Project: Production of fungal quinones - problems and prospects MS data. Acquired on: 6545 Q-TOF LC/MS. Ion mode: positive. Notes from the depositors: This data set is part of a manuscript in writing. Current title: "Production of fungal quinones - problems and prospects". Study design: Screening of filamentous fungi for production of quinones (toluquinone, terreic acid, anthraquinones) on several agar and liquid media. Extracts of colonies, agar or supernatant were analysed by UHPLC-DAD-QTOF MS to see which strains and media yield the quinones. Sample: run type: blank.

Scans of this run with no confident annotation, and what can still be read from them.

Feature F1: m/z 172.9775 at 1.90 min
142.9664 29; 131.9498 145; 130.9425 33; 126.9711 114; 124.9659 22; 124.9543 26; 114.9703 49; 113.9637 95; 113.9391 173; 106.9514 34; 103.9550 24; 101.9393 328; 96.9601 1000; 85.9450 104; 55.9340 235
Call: Reads as inorganic or metal-containing ion.

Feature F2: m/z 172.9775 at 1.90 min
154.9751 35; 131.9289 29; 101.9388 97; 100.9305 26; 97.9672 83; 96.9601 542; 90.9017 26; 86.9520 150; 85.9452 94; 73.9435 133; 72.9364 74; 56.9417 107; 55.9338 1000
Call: Reads as inorganic or metal-containing ion.

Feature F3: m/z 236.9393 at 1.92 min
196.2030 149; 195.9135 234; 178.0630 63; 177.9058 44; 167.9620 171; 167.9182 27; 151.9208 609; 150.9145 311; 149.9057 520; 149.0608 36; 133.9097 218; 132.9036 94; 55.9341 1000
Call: Reads as inorganic or metal-containing ion.

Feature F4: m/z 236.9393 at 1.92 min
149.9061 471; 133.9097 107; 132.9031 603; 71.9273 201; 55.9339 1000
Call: Reads as inorganic or metal-containing ion.

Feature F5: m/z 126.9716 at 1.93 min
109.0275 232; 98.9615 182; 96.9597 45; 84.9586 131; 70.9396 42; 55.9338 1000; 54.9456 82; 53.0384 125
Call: Reads as inorganic or metal-containing ion.

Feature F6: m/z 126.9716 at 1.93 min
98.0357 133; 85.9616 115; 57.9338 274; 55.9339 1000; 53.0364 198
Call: Reads as inorganic or metal-containing ion. This scan alone may not settle the call.

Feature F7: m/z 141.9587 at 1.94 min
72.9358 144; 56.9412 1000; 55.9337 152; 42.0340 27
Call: Reads as inorganic or metal-containing ion.

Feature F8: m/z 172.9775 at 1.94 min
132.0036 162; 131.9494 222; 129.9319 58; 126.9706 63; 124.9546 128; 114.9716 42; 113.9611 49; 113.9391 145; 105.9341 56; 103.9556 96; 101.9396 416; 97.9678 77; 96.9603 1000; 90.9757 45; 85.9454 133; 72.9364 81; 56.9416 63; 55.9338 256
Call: Reads as inorganic or metal-containing ion.

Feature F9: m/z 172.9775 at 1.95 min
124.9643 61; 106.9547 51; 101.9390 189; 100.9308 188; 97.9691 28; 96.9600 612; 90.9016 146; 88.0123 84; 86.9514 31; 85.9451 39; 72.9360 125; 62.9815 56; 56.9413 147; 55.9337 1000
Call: Reads as inorganic or metal-containing ion.

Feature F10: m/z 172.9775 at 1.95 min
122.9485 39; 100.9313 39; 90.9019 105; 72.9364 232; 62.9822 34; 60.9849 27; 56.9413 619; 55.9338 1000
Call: Reads as inorganic or metal-containing ion.

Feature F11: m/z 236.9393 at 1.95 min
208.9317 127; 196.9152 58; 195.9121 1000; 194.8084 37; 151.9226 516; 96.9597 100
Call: Reads as inorganic or metal-containing ion.

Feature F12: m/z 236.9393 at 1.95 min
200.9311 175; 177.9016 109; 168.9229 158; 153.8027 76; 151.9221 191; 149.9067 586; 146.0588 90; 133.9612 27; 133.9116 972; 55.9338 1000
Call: Reads as inorganic or metal-containing ion.

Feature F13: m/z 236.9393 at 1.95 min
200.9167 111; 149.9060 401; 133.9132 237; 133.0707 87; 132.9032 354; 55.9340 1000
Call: Reads as inorganic or metal-containing ion.

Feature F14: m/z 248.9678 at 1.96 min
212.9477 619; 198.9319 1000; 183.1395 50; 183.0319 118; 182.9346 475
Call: Reads as inorganic or metal-containing ion. This scan alone may not settle the call.

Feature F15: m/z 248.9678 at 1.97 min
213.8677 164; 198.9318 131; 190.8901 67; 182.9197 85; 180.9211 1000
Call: Reads as inorganic or metal-containing ion.
